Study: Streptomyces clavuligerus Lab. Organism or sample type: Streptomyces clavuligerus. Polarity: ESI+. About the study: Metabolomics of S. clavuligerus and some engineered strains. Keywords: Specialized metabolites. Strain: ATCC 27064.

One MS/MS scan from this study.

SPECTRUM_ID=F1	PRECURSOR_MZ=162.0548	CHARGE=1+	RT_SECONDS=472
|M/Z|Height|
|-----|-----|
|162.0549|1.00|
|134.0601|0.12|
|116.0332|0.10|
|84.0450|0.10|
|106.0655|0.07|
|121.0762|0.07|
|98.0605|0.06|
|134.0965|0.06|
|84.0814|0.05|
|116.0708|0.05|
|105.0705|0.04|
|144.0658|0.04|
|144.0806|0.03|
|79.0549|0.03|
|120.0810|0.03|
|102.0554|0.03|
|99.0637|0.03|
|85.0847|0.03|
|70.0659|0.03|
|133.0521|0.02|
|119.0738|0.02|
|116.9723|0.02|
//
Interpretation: Ion C9H8NO2+, likely [M+H]+ of C9H7NO2; structure open.
